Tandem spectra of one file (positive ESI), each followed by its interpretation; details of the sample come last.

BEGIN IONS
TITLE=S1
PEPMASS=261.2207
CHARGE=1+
81.0697 172 C6H9+
93.0697 151 C7H9+
95.0854 166 C7H11+
107.0853 147 C8H11+
111.0074 238
121.1009 211 C9H13+
135.1165 235 C10H15+
147.1165 129 C11H15+
149.1322 145 C11H17+
163.1477 174 C12H19+
165.0907 163
173.1321 141 C13H17+
243.2102 659 C18H27+
261.2206 999 C18H29O+ (precursor)
END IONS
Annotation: Tentatively the lipid FA 18:3 (C18H30O2, [M+H-H2O]+). RT = 6.4 min

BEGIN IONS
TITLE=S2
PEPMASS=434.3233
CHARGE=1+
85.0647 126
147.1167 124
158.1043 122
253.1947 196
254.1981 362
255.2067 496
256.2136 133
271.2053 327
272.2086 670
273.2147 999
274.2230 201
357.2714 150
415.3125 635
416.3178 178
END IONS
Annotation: Small ions: 147.1167 C11H15+, 85.0647 C5H9O+. RT = 6.7 min

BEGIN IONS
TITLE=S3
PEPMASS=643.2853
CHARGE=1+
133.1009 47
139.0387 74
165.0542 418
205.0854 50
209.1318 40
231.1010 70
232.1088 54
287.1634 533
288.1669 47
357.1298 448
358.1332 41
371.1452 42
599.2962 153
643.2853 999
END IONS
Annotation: Mass differences fit CO2 to 599.2962. Small ions: 139.0387 C7H7O3+. Tentative formulas, best first: C33H43N2O11+ (94% of fragment height). RT = 6.5 min

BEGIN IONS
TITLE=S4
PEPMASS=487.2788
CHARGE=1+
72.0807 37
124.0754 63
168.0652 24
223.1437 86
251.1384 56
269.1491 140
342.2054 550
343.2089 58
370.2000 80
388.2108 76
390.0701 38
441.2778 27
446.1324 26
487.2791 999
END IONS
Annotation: Small ions: 124.0754 C7H10NO+, 72.0807 C4H10N+. Tentative formulas, best first: C27H39N2O6+ (77% of fragment height). RT = 6.3 min

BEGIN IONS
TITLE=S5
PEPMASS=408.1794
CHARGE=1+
81.0697 84 C6H9+
107.0853 34
119.0854 34
120.0442 241 C7H6NO+
149.1321 84 C11H17+
154.0495 72 C7H8NO3+
172.0389 522 C10H6NO2+
190.0495 910 C10H8NO3+
191.0530 55
210.1121 45 C11H16NO3+
219.1374 100 C14H19O2+
267.1738 67 C19H23O+
367.2152 53
408.1797 999 C24H26NO5+ (precursor)
END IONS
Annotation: Ion formula probably C24H26NO5+. RT = 6.5 min

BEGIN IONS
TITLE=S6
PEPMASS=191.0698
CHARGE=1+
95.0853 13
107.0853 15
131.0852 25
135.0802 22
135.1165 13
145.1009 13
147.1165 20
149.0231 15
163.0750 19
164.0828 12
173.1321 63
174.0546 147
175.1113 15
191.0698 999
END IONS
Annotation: Ion formula probably C11H11O3+. A better scan would help confirm this. RT = 6.3 min

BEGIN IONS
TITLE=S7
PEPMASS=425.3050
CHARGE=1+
69.0699 218 C5H9+
81.0698 227 C6H9+
83.0854 169 C6H11+
95.0854 137 C7H11+
107.0854 137 C8H11+
123.1166 627 C9H15+
177.0519 707
221.1322 131 C17H17+
263.1425 137
355.2258 124 C23H31O3+
365.2077 999
366.2109 176
407.3001 143
425.3025 613 C28H41O3+ (precursor)
END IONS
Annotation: Ion formula probably C28H41O3+. A better scan would help confirm this. RT = 6.6 min

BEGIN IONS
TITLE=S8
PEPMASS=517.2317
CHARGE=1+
67.0542 24 C5H7+
81.0697 43 C6H9+
95.0854 34 C7H11+
109.1011 22 C8H13+
149.1326 28 C11H17+
165.0546 26 C9H9O3+
245.2257 24 C18H29+
263.2364 27 C18H31O+
287.1631 38 C18H23O3+
357.2248 23 C17H34NaO6+
481.2552 256 C27H38NaO6+
482.2569 36
488.3204 23
517.2313 999 C27H39ClNaO6+ (precursor)
END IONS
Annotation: C27H39ClNaO6+; most likely C27H39ClO6 as [M+Na]+. No structure assigned. A better scan would help confirm this. RT = 6.7 min

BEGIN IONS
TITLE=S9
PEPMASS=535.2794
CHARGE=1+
81.0697 68 C6H9+
95.0853 62 C7H11+
124.0755 101 C7H10NO+
245.2258 68 C18H29+
263.2365 81 C18H31O+
271.1437 139 C16H19N2O2+
299.1386 67 C17H19N2O3+
317.1488 172 C17H21N2O4+
337.2729 60
342.2054 590 C21H28NO3+
370.2003 61 C22H28NO4+
390.2055 205 C25H28NO3+
436.2109 107 C26H30NO5+
535.2792 999 C31H39N2O6+ (precursor)
END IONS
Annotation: Ion formula probably C31H39N2O6+. RT = 6.6 min

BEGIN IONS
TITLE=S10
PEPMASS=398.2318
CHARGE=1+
68.9970 92 C3HO2+
84.0442 232 C4H6NO+
102.0548 279 C4H8NO2+
126.0183 99 C5H4NO3+
152.0339 441 C7H6NO3+
159.1165 125 C12H15+
170.0444 296 C7H8NO4+
173.1321 285 C13H17+
188.0550 999
201.1635 115 C15H21+
227.1790 107 C17H23+
229.1946 275 C17H25+
296.2940 130
398.2325 130 C24H32NO4+ (precursor)
END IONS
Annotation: C24H32NO4+; most likely C24H31NO4 as [M+H]+. No structure assigned. Likely class: Pyrrolines. RT = 6.4 min.
Chance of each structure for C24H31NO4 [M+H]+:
0.15 Altercrasin E, CC=CC1C=C2C=CC3CC(C)CCC3C2(C)C(=O)C12C(=O)NC(C(C)O)C2=O
0.10 CC=CC=CC1C=CC2CC(C)C=CC2C1(C)C(O)=C1C(=O)NC(C(C)O)C1=O (in silico)
0.75 something else

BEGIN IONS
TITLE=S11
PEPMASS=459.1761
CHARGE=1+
69.0699 30
81.0697 21
119.0853 26
250.1073 29
261.1481 23
262.1514 25
287.1638 39
296.0648 999 C15H13NaO5+•
297.0693 123
343.1895 33
459.1770 182 C26H28NaO6+ (precursor)
END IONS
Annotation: C26H28NaO6+; most likely C26H28O6 as [M+Na]+. No structure assigned. RT = 6.4 min

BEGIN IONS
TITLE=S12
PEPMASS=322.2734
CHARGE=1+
62.0602 999 C2H8NO+
67.0542 62 C5H7+
81.0698 88 C6H9+
93.0697 56 C7H9+
95.0854 101 C7H11+
107.0854 47 C8H11+
109.1010 49 C8H13+
121.1010 56 C9H13+
135.1166 46 C10H15+
149.1321 39
179.1427 85 C12H19O+
243.2101 52 C18H27+
261.2208 71 C18H29O+
322.2741 219 C20H36NO2+ (precursor)
END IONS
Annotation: Tentatively the lipid NAE 18:3 (C20H35NO2, [M+H]+). RT = 6.6 min

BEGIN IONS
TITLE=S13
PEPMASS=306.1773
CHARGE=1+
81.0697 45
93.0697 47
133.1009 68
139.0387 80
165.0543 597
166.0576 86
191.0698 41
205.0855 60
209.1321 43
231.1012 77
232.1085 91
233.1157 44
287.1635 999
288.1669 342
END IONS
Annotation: Small ions: 139.0387 C7H7O3+. RT = 6.3 min

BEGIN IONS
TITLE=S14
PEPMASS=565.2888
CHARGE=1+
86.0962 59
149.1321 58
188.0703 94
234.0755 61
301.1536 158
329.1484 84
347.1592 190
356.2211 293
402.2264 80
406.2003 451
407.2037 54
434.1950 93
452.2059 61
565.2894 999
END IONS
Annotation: Tentative formulas, best first: C32H41N2O7+ (96% of fragment height). If right, neutral C32H40N2O7, [M+H]+. Under C32H41N2O7+: peaks explained: 452.2059 C26H30NO6+, 434.1950 C26H28NO5+, 406.2003 C25H28NO4+, 402.2264 C23H32NO5+, 356.2211 C22H30NO3+, 347.1592 C18H23N2O5+, 329.1484 C18H21N2O4+, 301.1536 C17H21N2O3+, 234.0755 C12H12NO4+, 188.0703 C11H10NO2+, 149.1321 C11H17+, 86.0962 C5H12N+. RT = 6.2 min

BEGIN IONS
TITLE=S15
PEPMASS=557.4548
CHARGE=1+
67.0542 100 C5H7+
69.0699 78 C5H9+
81.0698 155 C6H9+
83.0854 65 C6H11+
95.0854 146 C7H11+
105.0697 71 C8H9+
109.1010 75 C8H13+
119.0853 102 C9H11+
161.1321 72 C12H17+
175.1479 63 C13H19+
517.2655 136
521.4340 78 C36H57O2+
539.4451 77 C36H59O3+
557.4545 999 C36H61O4+ (precursor)
END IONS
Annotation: Ion formula probably C36H61O4+. RT = 6.6 min

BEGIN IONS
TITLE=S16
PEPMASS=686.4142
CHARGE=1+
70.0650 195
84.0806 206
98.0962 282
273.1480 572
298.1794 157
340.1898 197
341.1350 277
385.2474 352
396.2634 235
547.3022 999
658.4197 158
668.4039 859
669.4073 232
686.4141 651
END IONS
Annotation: Mass differences fit H2O to 668.4039, CO to 658.4197. Small ions: 98.0962 C6H12N+, 84.0806 C5H10N+, 70.0650 C4H8N+. Tentative formulas, best first: C41H56N3O6+ (90% of fragment height). RT = 6.4 min

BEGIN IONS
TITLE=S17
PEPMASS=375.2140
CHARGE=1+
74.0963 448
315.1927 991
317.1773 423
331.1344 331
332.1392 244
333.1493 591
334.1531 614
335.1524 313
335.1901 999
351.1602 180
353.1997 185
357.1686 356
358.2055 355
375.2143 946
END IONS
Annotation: Ion formula probably C20H32NaO5+. A better scan would help confirm this. Much of the strong signal is not assigned to this ion. RT = 6.5 min

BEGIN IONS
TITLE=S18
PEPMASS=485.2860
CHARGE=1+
57.0701 132 C4H9+
71.0855 108 C5H11+
81.0698 63 C6H9+
85.1010 75 C6H13+
95.0854 87 C7H11+
98.9840 60 H4O4P+
146.9816 59
155.0100 136 C3H8O5P+
156.1381 91
210.1121 50
275.1637 126
313.2730 999 C19H37O3+
314.2764 106
421.1972 83
END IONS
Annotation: Tentatively the lipid LPG 16:0 (C22H45O9P, [M+H]+). RT = 6.5 min

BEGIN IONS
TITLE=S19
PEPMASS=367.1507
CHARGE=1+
79.0541 83 C6H7+
81.0697 999 C6H9+
82.0730 37
133.1009 30
165.0544 58 C9H9O3+
204.0777 44
205.0855 152 C12H13O3+
230.0932 38
285.1479 275 C18H21O3+
286.1515 32
325.1402 180 C18H22NaO4+
326.1435 61
327.1557 99
END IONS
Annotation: Ion formula probably C20H24NaO5+. Another ion of the same compound would help confirm this. RT = 6.6 min

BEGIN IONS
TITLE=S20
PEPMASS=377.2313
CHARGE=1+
74.0963 309
81.0697 334 C6H9+
95.0489 186 C6H7O+
95.0853 310 C7H11+
107.0853 309 C8H11+
123.0438 580 C7H7O2+
205.1583 345 C14H21O+
221.1164 177 C13H17O3+
237.1844 567 C15H25O2+
287.1636 286 C18H23O3+
309.1842 283 C21H25O2+
327.1949 260 C21H27O3+
359.2207 358 C22H31O4+
377.2315 999 C22H33O5+ (precursor)
END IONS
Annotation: C22H33O5+; most likely C22H32O5 as [M+H]+. No structure assigned. Likely class: Prenol lipids. RT = 6.3 min

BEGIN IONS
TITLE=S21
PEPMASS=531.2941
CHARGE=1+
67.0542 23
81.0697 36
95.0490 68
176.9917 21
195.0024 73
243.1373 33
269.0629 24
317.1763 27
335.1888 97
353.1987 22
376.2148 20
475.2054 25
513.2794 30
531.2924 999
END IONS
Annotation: The ion is C30H43O8+. A better scan would help confirm this. RT = 6.5 min

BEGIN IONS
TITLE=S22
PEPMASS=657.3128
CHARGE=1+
257.1530 19
335.1483 29 C18H23O6+
383.1719 36 C23H24N2NaO2+
438.2261 103 C26H32NO5+
439.2295 17
446.1548 17
450.2243 28 C25H33NNaO5+
500.2386 25 C29H35NNaO5+
516.2341 107 C29H35NNaO6+
517.2382 24
518.2504 25 C29H37NNaO6+
544.2296 552 C30H35NNaO7+
545.2329 92
657.3123 999 C36H46N2NaO8+ (precursor)
END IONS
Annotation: Ion formula probably C36H46N2NaO8+. RT = 6.6 min

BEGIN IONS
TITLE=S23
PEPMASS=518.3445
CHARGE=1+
220.0939 999 C10H15NNaO3+
221.0972 52
321.2391 566 C18H34NaO3+
322.2422 50
518.3444 291 C28H49NNaO6+ (precursor)
END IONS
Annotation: Ion formula probably C28H49NNaO6+. RT = 6.3 min

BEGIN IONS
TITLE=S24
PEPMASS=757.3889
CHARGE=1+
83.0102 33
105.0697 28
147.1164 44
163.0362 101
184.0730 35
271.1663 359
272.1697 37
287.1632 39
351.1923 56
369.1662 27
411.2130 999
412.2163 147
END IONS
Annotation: Tentative formulas, best first: C43H58NaO10+ (93% of fragment height). RT = 6.4 min

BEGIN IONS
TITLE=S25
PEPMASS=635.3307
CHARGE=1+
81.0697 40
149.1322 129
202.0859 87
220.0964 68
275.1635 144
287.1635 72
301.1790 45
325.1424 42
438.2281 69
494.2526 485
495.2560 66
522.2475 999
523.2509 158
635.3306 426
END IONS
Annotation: Small ions: 149.1322 C11H17+. Tentative formulas, best first: C36H47N2O8+ (89% of fragment height). RT = 6.6 min

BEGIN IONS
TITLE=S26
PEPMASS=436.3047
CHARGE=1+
69.0699 107 C5H9+
81.0697 162 C6H9+
95.0853 176 C7H11+
107.0853 114 C8H11+
109.1010 140 C8H13+
121.1010 110 C9H13+
123.0438 183 C7H7O2+
135.1166 120 C10H15+
191.1790 107 C14H23+
251.2001 207 C16H27O2+
295.2050 95
373.2363 206 C23H33O4+
391.2470 999 C23H35O5+
392.2505 146
END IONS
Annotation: C25H42NO5+; most likely C25H38O5 as [M+NH4]+. No structure assigned. RT = 6.6 min

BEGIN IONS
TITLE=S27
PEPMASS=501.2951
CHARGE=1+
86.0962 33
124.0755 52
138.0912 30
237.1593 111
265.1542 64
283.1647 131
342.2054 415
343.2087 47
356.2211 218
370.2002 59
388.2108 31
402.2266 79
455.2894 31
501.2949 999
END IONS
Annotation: Ion formula probably C24H47NaO7P+. Another ion of the same compound would help confirm this. RT = 6.5 min

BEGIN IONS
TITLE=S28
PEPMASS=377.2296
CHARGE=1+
69.0698 11 C5H9+
74.0963 43
81.0697 12 C6H9+
193.1193 14 C10H18NaO2+
207.0990 17 C10H16NaO3+
225.1094 12 C10H18NaO4+
279.1562 51 C14H24NaO4+
317.1748 12
317.2101 13 C20H29O3+
335.1517 12
335.1884 36
337.2043 46
358.2084 11
377.2293 999 C20H34NaO5+ (precursor)
END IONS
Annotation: Ion formula probably C20H34NaO5+. A better scan would help confirm this. RT = 6.6 min

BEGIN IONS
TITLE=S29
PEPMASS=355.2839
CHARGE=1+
67.0542 486 C5H7+
81.0698 999 C6H9+
95.0854 940 C7H11+
109.1010 743 C8H13+
123.1165 466 C9H15+
182.1173 858
200.1278 880
225.1275 552
242.1383 453
245.2260 594 C18H29+
253.9980 461
263.2366 644 C18H31O+
312.2530 644
328.0707 473
END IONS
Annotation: Tentatively the lipid MG 18:2 (C21H38O4, [M+H]+). RT = 6.6 min

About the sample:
Organism or sample type: Alternaria
Acquired on: Q Exactive
Extract: ethyl acetate
Time: 3 weeks
Method: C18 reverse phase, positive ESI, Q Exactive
Material: fungal culture extract
Title: Chemical and Genetic Fungal Diversity
Accession: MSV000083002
